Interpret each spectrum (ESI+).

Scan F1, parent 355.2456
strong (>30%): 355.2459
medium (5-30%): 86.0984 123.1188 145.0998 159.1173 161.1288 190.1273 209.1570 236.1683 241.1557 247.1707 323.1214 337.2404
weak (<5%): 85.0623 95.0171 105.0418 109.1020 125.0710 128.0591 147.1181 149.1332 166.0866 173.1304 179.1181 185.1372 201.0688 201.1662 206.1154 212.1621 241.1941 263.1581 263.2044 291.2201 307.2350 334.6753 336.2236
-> Ion formula C18H36NaO5+; adduct and structure open. This ion alone may not settle the call. RT 4.9 min.

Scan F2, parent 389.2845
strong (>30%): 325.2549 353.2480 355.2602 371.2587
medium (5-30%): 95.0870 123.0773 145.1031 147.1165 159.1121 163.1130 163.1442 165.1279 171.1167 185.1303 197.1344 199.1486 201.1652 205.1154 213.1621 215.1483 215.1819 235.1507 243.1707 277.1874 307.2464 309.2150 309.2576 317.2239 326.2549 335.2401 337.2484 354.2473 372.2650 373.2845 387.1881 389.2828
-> Precursor loses H2O + NH3 to 354.2473. By mass alone: 171.1167 C13H15+, 147.1165 C11H15+. RT 4.7 min.

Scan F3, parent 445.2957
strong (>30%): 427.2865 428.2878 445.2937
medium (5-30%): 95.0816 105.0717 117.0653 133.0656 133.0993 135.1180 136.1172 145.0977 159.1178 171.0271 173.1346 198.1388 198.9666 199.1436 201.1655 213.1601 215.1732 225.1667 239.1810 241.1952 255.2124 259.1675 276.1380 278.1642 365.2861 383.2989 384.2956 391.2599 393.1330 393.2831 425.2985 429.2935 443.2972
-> Ion formula C27H41O5+; adduct and structure open. This scan alone may not settle the call. RT 4.8 min.

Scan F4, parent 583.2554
strong (>30%): 297.1219 [C17H17N2O3+] 583.2557 [C33H35N4O6+ precursor]
medium (5-30%): 83.0831 271.1357 [C20H17N+•] 298.1277 299.1326 563.3157
weak (<5%): 120.0803 [C8H10N+] 133.0858 163.0735 169.0978 179.0778 [C4H11N4O4+] 209.1125 [C7H17N2O5+] 210.1113 [C11H16NO3+] 212.1292 213.1019 [C13H13N2O+] 221.1542 224.1143 237.0998 238.1099 239.1106 250.1069 [C13H16NO4+] 266.1009 [C13H16NO5+] 270.1364 275.1669 293.1982 311.1373 [C18H19N2O3+] 321.1376 [C23H17N2+] 327.1984 373.8235 392.1721 462.2142 546.4441 557.2696 580.3541 581.3077
-> Likely formula C33H34N4O6 ([M+H]+, ion C33H35N4O6+). RT 4.9 min.

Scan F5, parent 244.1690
strong (>30%): 244.1689 [C16H22NO+ precursor]
medium (5-30%): 159.0684 [C10H9NO+•] 172.0772
weak (<5%): 127.0685 130.0654 [C9H8N+ (loss of C7H14O)] 160.0719 173.0828 233.1412
-> Likely formula C16H21NO ([M+H]+, ion C16H22NO+). This scan alone may not settle the call. RT 4.8 min.

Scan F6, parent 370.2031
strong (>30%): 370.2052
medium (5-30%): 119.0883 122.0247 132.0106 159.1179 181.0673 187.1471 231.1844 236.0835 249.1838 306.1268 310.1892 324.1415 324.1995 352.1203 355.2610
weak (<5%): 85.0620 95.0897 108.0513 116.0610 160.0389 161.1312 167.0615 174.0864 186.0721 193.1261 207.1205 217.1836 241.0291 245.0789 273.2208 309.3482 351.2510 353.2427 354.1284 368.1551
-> Best ion formula, uncertain: C19H32NO4S+. This scan alone may not settle the call. RT 4.9 min.

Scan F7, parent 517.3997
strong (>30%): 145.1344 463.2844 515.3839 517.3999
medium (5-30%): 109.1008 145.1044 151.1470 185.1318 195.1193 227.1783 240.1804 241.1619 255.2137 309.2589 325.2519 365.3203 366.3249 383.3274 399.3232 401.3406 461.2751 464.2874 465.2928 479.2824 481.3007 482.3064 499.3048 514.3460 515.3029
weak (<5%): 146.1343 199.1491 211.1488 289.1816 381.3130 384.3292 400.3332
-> By mass alone: 151.1470 C11H19+, 109.1008 C8H13+. RT 4.8 min.

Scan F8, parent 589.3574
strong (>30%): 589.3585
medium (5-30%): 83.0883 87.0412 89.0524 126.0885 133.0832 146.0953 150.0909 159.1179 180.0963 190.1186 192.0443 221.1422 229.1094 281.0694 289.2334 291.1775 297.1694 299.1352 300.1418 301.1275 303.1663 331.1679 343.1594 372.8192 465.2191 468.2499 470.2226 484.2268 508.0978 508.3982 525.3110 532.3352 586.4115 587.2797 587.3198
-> By mass alone: 150.0909 C9H12NO+, 146.0953 C10H12N+. RT 4.9 min.

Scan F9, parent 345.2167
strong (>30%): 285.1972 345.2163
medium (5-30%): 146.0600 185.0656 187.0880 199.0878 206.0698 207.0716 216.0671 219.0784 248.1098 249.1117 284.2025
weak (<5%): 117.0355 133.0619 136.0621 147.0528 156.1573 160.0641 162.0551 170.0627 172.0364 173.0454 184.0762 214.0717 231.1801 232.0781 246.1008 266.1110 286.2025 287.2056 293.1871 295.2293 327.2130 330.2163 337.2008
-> Ion formula C20H29N2O3+; adduct and structure open. This scan alone may not settle the call. RT 5.0 min.

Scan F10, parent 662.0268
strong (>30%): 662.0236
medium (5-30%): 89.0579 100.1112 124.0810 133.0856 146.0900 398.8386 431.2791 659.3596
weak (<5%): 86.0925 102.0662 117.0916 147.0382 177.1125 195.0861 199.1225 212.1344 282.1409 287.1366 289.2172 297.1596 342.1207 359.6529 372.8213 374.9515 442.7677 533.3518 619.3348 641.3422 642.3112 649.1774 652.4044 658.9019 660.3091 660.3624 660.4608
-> By mass alone: 133.0856 C6H13O3+, 100.1112 C6H14N+. Possible markers: 133.0856 (polyethylene glycol unit). RT 4.8 min.

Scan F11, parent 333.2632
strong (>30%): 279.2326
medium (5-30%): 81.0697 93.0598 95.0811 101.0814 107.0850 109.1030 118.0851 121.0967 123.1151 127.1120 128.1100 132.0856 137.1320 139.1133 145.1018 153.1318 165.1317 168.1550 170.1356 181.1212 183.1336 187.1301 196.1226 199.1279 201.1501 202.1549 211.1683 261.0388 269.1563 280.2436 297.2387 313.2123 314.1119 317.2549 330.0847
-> Best ion formula, uncertain: C18H37O5+. RT 4.9 min.

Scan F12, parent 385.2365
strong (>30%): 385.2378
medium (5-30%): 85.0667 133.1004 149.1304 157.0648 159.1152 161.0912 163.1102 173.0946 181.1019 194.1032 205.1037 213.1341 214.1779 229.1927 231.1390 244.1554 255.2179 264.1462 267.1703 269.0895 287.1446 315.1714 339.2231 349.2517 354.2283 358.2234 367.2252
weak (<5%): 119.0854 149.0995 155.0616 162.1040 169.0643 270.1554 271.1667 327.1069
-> Best ion formula, uncertain: C24H33O4+. RT 4.8 min.

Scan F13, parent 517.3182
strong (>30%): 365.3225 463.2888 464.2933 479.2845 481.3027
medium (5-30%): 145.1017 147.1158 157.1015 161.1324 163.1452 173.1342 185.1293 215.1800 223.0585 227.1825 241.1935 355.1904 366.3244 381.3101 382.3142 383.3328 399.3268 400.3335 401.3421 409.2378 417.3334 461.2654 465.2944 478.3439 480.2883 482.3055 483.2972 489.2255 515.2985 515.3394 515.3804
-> Ion formula C27H49O7S+; adduct and structure open. RT 4.8 min.

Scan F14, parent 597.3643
strong (>30%): 180.1017 [C10H14NO2+]
medium (5-30%): 181.1042 305.1852 [C17H25N2O3+] 597.3627 [C33H49N4O6+ precursor]
weak (<5%): 306.1887 595.3480
-> Likely Stercobilinogen, CCC1C(=O)NC(Cc2[nH]c(Cc3[nH]c(CC4NC(=O)C(C)C4CC)c(C)c3CCC(=O)O)c(CCC(=O)O)c2C)C1C (C33H48N4O6, [M+H]+). Likely class: Tetrapyrroles and derivatives. RT 4.9 min.
Candidates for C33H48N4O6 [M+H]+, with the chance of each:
- Stercobilinogen, CCC1C(=O)NC(Cc2[nH]c(Cc3[nH]c(CC4NC(=O)C(C)C4CC)c(C)c3CCC(=O)O)c(CCC(=O)O)c2C)C1C 0.72
- other 0.28

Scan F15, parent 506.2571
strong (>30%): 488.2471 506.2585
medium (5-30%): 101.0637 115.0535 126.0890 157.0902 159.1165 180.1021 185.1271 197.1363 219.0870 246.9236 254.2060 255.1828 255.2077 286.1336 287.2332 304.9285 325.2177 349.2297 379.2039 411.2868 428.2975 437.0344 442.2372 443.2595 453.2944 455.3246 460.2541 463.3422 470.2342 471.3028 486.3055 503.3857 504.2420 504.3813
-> Best ion formula, uncertain: C27H40NO6S+. RT 4.9 min.

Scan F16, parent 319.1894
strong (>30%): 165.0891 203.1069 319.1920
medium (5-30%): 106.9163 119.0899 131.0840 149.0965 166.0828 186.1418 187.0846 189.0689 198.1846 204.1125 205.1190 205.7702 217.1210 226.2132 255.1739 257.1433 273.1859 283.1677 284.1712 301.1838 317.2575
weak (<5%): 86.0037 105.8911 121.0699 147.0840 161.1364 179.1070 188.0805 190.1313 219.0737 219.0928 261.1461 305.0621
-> Ion formula C19H27O4+; adduct and structure open. Much of the strong signal is not assigned to this ion. RT 4.8 min.

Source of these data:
Organism or sample type: Homo sapiens
Mass spectrometer: maXis impact HD
Study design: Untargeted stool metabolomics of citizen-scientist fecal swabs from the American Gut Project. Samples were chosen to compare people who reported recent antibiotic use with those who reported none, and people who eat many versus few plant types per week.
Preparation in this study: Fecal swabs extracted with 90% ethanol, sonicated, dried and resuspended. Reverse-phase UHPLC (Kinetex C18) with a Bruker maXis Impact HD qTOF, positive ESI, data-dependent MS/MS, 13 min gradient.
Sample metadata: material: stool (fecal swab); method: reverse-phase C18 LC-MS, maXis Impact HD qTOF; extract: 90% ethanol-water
Study: American Gut Phase 1 - Metabolomics
Tags: human, stool, fecal, metabolome
